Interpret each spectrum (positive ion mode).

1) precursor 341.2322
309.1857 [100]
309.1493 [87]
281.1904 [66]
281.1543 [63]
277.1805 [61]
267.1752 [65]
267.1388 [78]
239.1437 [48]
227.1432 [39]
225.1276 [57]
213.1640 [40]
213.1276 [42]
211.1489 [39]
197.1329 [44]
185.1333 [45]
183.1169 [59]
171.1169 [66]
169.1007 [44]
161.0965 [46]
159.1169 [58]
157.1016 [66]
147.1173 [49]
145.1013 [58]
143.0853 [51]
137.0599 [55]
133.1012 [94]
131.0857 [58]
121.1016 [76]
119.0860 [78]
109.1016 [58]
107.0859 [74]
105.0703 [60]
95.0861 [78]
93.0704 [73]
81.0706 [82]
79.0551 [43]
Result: Ion formula C19H33O5+; adduct and structure open. A better scan would help confirm this. Estimated probability 0.96. Eluted at 635 s.
Assigned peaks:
  m/z 79.0551 C6H7+
  m/z 81.0706 C6H9+
  m/z 93.0704 C7H9+
  m/z 95.0861 C7H11+
  m/z 105.0703 C8H9+
  m/z 107.0859 C8H11+
  m/z 109.1016 C8H13+
  m/z 119.0860 C9H11+
  m/z 121.1016 C9H13+
  m/z 131.0857 C10H11+
  m/z 133.1012 C10H13+
  m/z 137.0599 C8H9O2+
  m/z 143.0853 C11H11+
  m/z 145.1013 C11H13+
  m/z 147.1173 C11H15+
  m/z 157.1016 C12H13+
  m/z 159.1169 C12H15+
  m/z 161.0965 C11H13O+
  m/z 171.1169 C13H15+
  m/z 183.1169 C14H15+
  m/z 185.1333 C14H17+
  m/z 211.1489 C16H19+
  m/z 213.1640 C16H21+
  m/z 225.1276 C16H17O+
  m/z 227.1432 C16H19O+
  m/z 239.1437 C17H19O+
  m/z 277.1805 C17H25O3+

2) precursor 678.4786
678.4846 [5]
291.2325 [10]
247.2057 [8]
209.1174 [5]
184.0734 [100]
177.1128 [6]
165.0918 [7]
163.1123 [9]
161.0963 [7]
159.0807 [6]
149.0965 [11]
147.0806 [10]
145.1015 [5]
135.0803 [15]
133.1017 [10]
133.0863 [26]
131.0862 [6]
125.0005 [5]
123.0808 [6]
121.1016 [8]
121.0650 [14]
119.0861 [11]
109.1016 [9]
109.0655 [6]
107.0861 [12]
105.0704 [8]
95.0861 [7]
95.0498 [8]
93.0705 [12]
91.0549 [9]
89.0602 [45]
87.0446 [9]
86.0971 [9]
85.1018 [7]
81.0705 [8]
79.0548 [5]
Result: By mass alone: 165.0918 C10H13O2+, 163.1123 C11H15O+, 149.0965 C10H13O+, 147.0806 C10H11O+, 133.1017 C10H13+, 133.0863 C6H13O3+, 131.0862 C10H11+, 123.0808 C8H11O+, 121.1016 C9H13+, 121.0650 C8H9O+, 119.0861 C9H11+, 109.1016 C8H13+, 109.0655 C7H9O+, 107.0861 C8H11+, 105.0704 C8H9+, 95.0861 C7H11+, 95.0498 C6H7O+, 93.0705 C7H9+, 91.0549 C7H7+, 89.0602 C4H9O2+, 87.0446 C4H7O2+, 86.0971 C5H12N+, 85.1018 C6H13+, 81.0705 C6H9+, 79.0548 C6H7+. Commonly read as 133.0863 (polyethylene glycol unit), 89.0602 (polyethylene glycol unit), though other structures fit. Eluted at 639 s.

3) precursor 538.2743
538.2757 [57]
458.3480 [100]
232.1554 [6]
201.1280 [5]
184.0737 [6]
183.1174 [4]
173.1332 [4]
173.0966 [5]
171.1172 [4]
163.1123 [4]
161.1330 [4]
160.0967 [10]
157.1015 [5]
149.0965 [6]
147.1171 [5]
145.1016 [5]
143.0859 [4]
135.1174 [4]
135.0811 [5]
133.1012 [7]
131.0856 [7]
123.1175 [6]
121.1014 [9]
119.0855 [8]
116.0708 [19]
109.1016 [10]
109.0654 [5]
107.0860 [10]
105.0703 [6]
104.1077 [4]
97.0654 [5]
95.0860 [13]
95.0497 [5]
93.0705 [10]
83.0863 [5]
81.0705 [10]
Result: By mass alone: 157.1015 C12H13+, 149.0965 C10H13O+, 147.1171 C11H15+, 145.1016 C11H13+, 135.0811 C9H11O+, 133.1012 C10H13+, 131.0856 C10H11+, 123.1175 C9H15+, 121.1014 C9H13+, 119.0855 C9H11+, 116.0708 C5H10NO2+, 109.1016 C8H13+, 109.0654 C7H9O+, 107.0860 C8H11+, 105.0703 C8H9+, 95.0860 C7H11+, 93.0705 C7H9+, 81.0705 C6H9+. Eluted at 636 s.

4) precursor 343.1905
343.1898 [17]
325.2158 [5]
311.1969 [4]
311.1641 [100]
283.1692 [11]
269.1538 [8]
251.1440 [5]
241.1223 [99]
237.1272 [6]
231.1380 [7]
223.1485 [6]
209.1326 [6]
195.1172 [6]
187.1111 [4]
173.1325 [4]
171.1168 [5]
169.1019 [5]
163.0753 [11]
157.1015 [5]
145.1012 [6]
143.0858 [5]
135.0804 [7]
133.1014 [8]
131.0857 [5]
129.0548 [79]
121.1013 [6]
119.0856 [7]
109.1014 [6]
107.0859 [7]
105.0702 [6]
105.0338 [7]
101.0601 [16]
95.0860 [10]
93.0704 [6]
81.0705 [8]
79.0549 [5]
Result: Ion C21H27O4+, likely [M+H]+ of C21H26O4; structure open. Estimated probability 0.93. Eluted at 629 s.
Assigned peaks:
  m/z 79.0549 C6H7+
  m/z 81.0705 C6H9+
  m/z 93.0704 C7H9+
  m/z 95.0860 C7H11+
  m/z 101.0601 C5H9O2+
  m/z 105.0338 C7H5O+
  m/z 105.0702 C8H9+
  m/z 107.0859 C8H11+
  m/z 109.1014 C8H13+
  m/z 119.0856 C9H11+
  m/z 121.1013 C9H13+
  m/z 129.0548 C6H9O3+
  m/z 131.0857 C10H11+
  m/z 133.1014 C10H13+
  m/z 135.0804 C9H11O+
  m/z 143.0858 C11H11+
  m/z 145.1012 C11H13+
  m/z 157.1015 C12H13+
  m/z 163.0753 C10H11O2+
  m/z 169.1019 C13H13+
  m/z 171.1168 C13H15+
  m/z 173.1325 C13H17+
  m/z 195.1172 C15H15+
  m/z 209.1326 C16H17+
  m/z 223.1485 C17H19+
  m/z 231.1380 C15H19O2+
  m/z 237.1272 C17H17O+
  m/z 241.1223 C16H17O2+
  m/z 251.1440 C18H19O+
  m/z 269.1538 C18H21O2+
  m/z 283.1692 C19H23O2+
  m/z 343.1898 C21H27O4+ precursor

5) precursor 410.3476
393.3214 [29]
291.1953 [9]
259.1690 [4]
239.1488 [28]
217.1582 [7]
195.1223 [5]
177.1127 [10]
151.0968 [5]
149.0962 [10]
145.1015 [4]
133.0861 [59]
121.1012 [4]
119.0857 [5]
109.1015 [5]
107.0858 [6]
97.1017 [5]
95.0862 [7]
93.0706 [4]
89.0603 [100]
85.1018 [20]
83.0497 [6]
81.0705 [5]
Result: [M+NH4]+ of C21H44O6; a weak lead is 2-[2-[2-[2-(2-undecoxyethoxy)ethoxy]ethoxy]ethoxy]ethanol, CCCCCCCCCCCOCCOCCOCCOCCOCCO or something close to it. Likely class: Organooxygen compounds. Estimated probability 0.62. Eluted at 638 s.
Assigned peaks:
  m/z 81.0705 C6H9+
  m/z 83.0497 C5H7O+
  m/z 85.1018 C6H13+
  m/z 93.0706 C7H9+
  m/z 95.0862 C7H11+
  m/z 97.1017 C7H13+
  m/z 107.0858 C8H11+
  m/z 109.1015 C8H13+
  m/z 119.0857 C9H11+
  m/z 121.1012 C9H13+
  m/z 145.1015 C11H13+
  m/z 149.0962 C10H13O+
  m/z 151.0968 C6H15O4+
  m/z 239.1488 C10H23O6+
  m/z 393.3214 C21H45O6+
Possible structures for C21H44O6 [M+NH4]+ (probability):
  2-[2-[2-[2-(2-undecoxyethoxy)ethoxy]ethoxy]ethoxy]ethanol, CCCCCCCCCCCOCCOCCOCCOCCOCCO 62%
  CC(C)CCCCCCCCOCCOCCOCCOCCOCCO 5%
  something else 33%

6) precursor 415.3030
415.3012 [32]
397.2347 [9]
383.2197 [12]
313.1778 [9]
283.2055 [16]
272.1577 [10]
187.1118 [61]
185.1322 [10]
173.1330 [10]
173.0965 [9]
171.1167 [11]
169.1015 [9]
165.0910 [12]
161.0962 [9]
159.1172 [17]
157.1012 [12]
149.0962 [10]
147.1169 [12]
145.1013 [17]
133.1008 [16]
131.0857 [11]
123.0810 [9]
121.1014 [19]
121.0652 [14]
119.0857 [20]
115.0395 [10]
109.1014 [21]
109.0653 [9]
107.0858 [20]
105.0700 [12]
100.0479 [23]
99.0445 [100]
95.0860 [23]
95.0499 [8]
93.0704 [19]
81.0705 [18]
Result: Ion C21H44NaO6+, likely [M+Na]+ of C21H44O6; structure open. Likely class: Organooxygen compounds. This ion alone may not settle the call. Estimated probability 0.87. Eluted at 639 s.
Assigned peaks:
  m/z 81.0705 C6H9+
  m/z 93.0704 C7H9+
  m/z 95.0499 C6H7O+
  m/z 95.0860 C7H11+
  m/z 99.0445 C5H7O2+
  m/z 105.0700 C8H9+
  m/z 107.0858 C8H11+
  m/z 109.0653 C7H9O+
  m/z 109.1014 C8H13+
  m/z 115.0395 C5H7O3+
  m/z 119.0857 C9H11+
  m/z 121.0652 C8H9O+
  m/z 121.1014 C9H13+
  m/z 123.0810 C8H11O+
  m/z 131.0857 C10H11+
  m/z 133.1008 C10H13+
  m/z 145.1013 C11H13+
  m/z 147.1169 C11H15+
  m/z 149.0962 C10H13O+
  m/z 157.1012 C12H13+
  m/z 159.1172 C12H15+
  m/z 161.0962 C11H13O+
  m/z 165.0910 C10H13O2+
  m/z 171.1167 C13H15+
  m/z 173.1330 C13H17+
  m/z 185.1322 C14H17+
  m/z 415.3012 C21H44NaO6+ precursor

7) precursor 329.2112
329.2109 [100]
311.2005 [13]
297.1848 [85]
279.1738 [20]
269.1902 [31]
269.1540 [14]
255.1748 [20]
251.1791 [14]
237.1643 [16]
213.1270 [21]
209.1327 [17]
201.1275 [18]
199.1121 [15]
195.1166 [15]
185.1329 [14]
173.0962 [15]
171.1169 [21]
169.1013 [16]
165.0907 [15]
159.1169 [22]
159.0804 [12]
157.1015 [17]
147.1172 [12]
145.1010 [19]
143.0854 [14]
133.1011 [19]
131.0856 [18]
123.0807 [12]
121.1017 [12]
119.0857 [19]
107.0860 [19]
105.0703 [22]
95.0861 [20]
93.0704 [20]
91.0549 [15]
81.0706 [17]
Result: Ion formula C21H29O3+; adduct and structure open. Estimated probability 1.00. Eluted at 636 s.
Assigned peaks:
  m/z 81.0706 C6H9+
  m/z 91.0549 C7H7+
  m/z 93.0704 C7H9+
  m/z 95.0861 C7H11+
  m/z 105.0703 C8H9+
  m/z 107.0860 C8H11+
  m/z 119.0857 C9H11+
  m/z 121.1017 C9H13+
  m/z 123.0807 C8H11O+
  m/z 131.0856 C10H11+
  m/z 133.1011 C10H13+
  m/z 143.0854 C11H11+
  m/z 145.1010 C11H13+
  m/z 147.1172 C11H15+
  m/z 157.1015 C12H13+
  m/z 159.0804 C11H11O+
  m/z 159.1169 C12H15+
  m/z 165.0907 C10H13O2+
  m/z 169.1013 C13H13+
  m/z 171.1169 C13H15+
  m/z 173.0962 C12H13O+
  m/z 185.1329 C14H17+
  m/z 195.1166 C15H15+
  m/z 199.1121 C14H15O+
  m/z 201.1275 C14H17O+
  m/z 209.1327 C16H17+
  m/z 237.1643 C18H21+
  m/z 255.1748 C18H23O+
  m/z 269.1540 C18H21O2+
  m/z 269.1902 C19H25O+
  m/z 329.2109 C21H29O3+ precursor

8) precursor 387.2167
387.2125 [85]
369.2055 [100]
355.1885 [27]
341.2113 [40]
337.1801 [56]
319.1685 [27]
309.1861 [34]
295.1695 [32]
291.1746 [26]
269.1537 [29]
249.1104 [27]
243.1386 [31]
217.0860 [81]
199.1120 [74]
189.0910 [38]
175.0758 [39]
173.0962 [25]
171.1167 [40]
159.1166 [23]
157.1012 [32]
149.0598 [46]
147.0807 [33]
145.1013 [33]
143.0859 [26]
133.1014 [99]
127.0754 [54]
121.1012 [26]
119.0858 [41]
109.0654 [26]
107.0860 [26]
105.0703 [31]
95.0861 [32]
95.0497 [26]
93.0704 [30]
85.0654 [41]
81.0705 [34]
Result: Neutral losses: CH2O2 to 341.2113. By mass alone: 173.0962 C12H13O+, 157.1012 C12H13+, 145.1013 C11H13+, 143.0859 C11H11+, 133.1014 C10H13+, 127.0754 C7H11O2+, 121.1012 C9H13+, 119.0858 C9H11+, 109.0654 C7H9O+, 107.0860 C8H11+, 105.0703 C8H9+, 95.0861 C7H11+, 95.0497 C6H7O+, 93.0704 C7H9+, 85.0654 C5H9O+, 81.0705 C6H9+. Eluted at 636 s.

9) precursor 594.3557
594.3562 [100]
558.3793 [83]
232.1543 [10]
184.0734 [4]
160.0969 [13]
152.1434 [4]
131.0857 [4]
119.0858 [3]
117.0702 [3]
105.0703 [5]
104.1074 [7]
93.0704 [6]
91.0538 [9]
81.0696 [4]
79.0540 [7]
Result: By mass alone: 160.0969 C7H14NO3+, 105.0703 C8H9+, 104.1074 C5H14NO+, 93.0704 C7H9+. Eluted at 632 s.

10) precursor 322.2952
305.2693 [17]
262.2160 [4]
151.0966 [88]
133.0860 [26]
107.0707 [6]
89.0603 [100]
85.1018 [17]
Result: [M+NH4]+ of C17H36O4; a weak lead is 2-[2-(2-undecoxyethoxy)ethoxy]ethanol, CCCCCCCCCCCOCCOCCOCCO or something close to it. Likely class: Organooxygen compounds. Estimated probability 0.69. Eluted at 640 s.
Assigned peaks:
  m/z 85.1018 C6H13+
  m/z 107.0707 C4H11O3+
  m/z 151.0966 C6H15O4+
  m/z 305.2693 C17H37O4+
Possible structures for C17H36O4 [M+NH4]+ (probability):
  2-[2-(2-undecoxyethoxy)ethoxy]ethanol, CCCCCCCCCCCOCCOCCOCCO 69%
  2-[2-[2-(9-methyldecoxy)ethoxy]ethoxy]ethanol, CC(C)CCCCCCCCOCCOCCOCCO 7%
  something else 24%

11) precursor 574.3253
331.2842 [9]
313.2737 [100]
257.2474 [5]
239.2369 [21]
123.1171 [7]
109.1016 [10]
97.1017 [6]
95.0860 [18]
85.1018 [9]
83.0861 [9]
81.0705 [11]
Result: Ion formula C25H52NO11S+; adduct and structure open. Eluted at 636 s.

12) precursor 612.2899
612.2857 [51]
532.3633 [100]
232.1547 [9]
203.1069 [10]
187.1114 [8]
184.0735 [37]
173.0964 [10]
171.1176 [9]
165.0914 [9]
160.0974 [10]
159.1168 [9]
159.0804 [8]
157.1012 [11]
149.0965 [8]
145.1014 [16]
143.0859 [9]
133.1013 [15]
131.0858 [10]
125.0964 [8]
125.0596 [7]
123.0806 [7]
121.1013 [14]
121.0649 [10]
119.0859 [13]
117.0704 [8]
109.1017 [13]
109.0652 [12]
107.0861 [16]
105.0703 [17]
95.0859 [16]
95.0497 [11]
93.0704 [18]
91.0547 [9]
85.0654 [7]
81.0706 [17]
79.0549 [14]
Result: By mass alone: 171.1176 C13H15+, 160.0974 C7H14NO3+, 149.0965 C10H13O+, 145.1014 C11H13+, 143.0859 C11H11+, 133.1013 C10H13+, 131.0858 C10H11+, 125.0964 C8H13O+, 125.0596 C7H9O2+, 123.0806 C8H11O+, 121.1013 C9H13+, 121.0649 C8H9O+, 119.0859 C9H11+, 117.0704 C9H9+, 109.1017 C8H13+, 109.0652 C7H9O+, 107.0861 C8H11+, 105.0703 C8H9+, 95.0859 C7H11+, 95.0497 C6H7O+, 93.0704 C7H9+, 91.0547 C7H7+, 85.0654 C5H9O+, 81.0706 C6H9+, 79.0549 C6H7+. Eluted at 628 s.

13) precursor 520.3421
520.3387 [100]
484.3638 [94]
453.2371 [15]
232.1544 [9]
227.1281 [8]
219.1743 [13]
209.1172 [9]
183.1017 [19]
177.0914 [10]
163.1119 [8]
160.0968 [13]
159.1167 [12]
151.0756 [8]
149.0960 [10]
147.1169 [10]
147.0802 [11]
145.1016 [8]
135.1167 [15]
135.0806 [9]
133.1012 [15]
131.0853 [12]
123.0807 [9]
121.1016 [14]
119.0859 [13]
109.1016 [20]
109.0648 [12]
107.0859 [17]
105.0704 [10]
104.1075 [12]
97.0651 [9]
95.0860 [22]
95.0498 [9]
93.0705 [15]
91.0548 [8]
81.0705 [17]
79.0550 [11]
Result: By mass alone: 163.1119 C11H15O+, 147.1169 C11H15+, 145.1016 C11H13+, 135.0806 C9H11O+, 133.1012 C10H13+, 123.0807 C8H11O+, 121.1016 C9H13+, 119.0859 C9H11+, 109.1016 C8H13+, 109.0648 C7H9O+, 107.0859 C8H11+, 105.0704 C8H9+, 104.1075 C5H14NO+, 97.0651 C6H9O+, 95.0860 C7H11+, 95.0498 C6H7O+, 93.0705 C7H9+, 91.0548 C7H7+, 81.0705 C6H9+, 79.0550 C6H7+. Eluted at 637 s.

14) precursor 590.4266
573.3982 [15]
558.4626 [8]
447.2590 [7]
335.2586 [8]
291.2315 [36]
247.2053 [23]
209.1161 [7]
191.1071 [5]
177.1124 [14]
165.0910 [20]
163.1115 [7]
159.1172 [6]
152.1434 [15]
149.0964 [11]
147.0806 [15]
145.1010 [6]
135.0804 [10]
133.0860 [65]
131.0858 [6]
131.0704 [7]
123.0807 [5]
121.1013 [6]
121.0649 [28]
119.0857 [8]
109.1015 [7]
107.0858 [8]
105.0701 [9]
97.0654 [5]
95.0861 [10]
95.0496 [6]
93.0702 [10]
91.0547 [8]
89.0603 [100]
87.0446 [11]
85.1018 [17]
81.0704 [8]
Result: [M+NH4]+ of C31H56O9; a weak lead is CCCCCCCCCc1ccc(OCCOCCOCCOCCOCCOCCOCCOCCO)cc1 or something close to it. Likely class: Phenol ethers. Estimated probability 0.52. Eluted at 640 s.
Assigned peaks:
  m/z 81.0704 C6H9+
  m/z 85.1018 C6H13+
  m/z 87.0446 C4H7O2+
  m/z 91.0547 C7H7+
  m/z 93.0702 C7H9+
  m/z 95.0496 C6H7O+
  m/z 95.0861 C7H11+
  m/z 97.0654 C6H9O+
  m/z 105.0701 C8H9+
  m/z 107.0858 C8H11+
  m/z 109.1015 C8H13+
  m/z 119.0857 C9H11+
  m/z 121.0649 C8H9O+
  m/z 121.1013 C9H13+
  m/z 123.0807 C8H11O+
  m/z 131.0704 C6H11O3+
  m/z 131.0858 C10H11+
  m/z 135.0804 C9H11O+
  m/z 145.1010 C11H13+
  m/z 147.0806 C10H11O+
  m/z 149.0964 C10H13O+
  m/z 152.1434 C10H18N+
  m/z 159.1172 C12H15+
  m/z 163.1115 C11H15O+
  m/z 165.0910 C10H13O2+
  m/z 191.1071 C12H15O2+
  m/z 447.2590 C22H39O9+
Possible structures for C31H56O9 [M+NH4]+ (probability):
  CCCCCCCCCc1ccc(OCCOCCOCCOCCOCCOCCOCCOCCO)cc1 30%
  CCCCCCC(C)(C)c1ccc(OCCOCCOCCOCCOCCOCCOCCOCCO)cc1 20%
  something else 50%

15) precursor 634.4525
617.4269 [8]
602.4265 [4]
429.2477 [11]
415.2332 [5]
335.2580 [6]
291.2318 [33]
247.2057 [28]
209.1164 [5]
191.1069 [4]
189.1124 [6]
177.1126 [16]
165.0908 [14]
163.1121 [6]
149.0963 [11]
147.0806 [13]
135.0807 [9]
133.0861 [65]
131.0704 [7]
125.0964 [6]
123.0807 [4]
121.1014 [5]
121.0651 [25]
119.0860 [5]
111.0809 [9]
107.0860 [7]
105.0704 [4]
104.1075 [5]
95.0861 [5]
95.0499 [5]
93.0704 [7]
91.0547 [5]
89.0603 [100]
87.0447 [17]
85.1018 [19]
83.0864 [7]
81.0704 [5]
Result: Tentatively Nonoxynol-9, CCCCCCCCCc1ccc(OCCOCCOCCOCCOCCOCCOCCOCCOCCO)cc1 (C33H60O10, [M+NH4]+). Estimated probability 0.52. Eluted at 639 s.
Assigned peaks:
  m/z 81.0704 C6H9+
  m/z 83.0864 C6H11+
  m/z 85.1018 C6H13+
  m/z 87.0447 C4H7O2+
  m/z 89.0603 C4H9O2+
  m/z 91.0547 C7H7+
  m/z 93.0704 C7H9+
  m/z 95.0499 C6H7O+
  m/z 95.0861 C7H11+
  m/z 105.0704 C8H9+
  m/z 107.0860 C8H11+
  m/z 111.0809 C7H11O+
  m/z 119.0860 C9H11+
  m/z 121.0651 C8H9O+
  m/z 121.1014 C9H13+
  m/z 123.0807 C8H11O+
  m/z 125.0964 C8H13O+
  m/z 131.0704 C6H11O3+
  m/z 133.0861 C6H13O3+
  m/z 135.0807 C9H11O+
  m/z 147.0806 C10H11O+
  m/z 149.0963 C10H13O+
  m/z 163.1121 C11H15O+
  m/z 165.0908 C10H13O2+
  m/z 177.1126 C8H17O4+
  m/z 189.1124 C9H17O4+
  m/z 191.1069 C12H15O2+
  m/z 247.2057 C17H27O+
  m/z 602.4265 C32H60NO9+
  m/z 617.4269 C33H61O10+
Possible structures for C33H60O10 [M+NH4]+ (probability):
  Nonoxynol-9, CCCCCCCCCc1ccc(OCCOCCOCCOCCOCCOCCOCCOCCOCCO)cc1 52%
  CCCCCCC(C)(C)c1ccc(OCCOCCOCCOCCOCCOCCOCCOCCOCCO)cc1 8%
  CCC(C)CC(C)(CC)c1ccc(OCCOCCOCCOCCOCCOCCOCCOCCOCCO)cc1 6%
  CCC(C)CCC(CC)c1ccc(OCCOCCOCCOCCOCCOCCOCCOCCOCCO)cc1 6%
  something else 28%

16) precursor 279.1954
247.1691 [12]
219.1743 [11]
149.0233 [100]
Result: Ion formula C17H27O3+; adduct and structure open. A better scan would help confirm this. Eluted at 631 s.

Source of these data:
Source given for the study: environmental samples
Instrument: Q Exactive
Study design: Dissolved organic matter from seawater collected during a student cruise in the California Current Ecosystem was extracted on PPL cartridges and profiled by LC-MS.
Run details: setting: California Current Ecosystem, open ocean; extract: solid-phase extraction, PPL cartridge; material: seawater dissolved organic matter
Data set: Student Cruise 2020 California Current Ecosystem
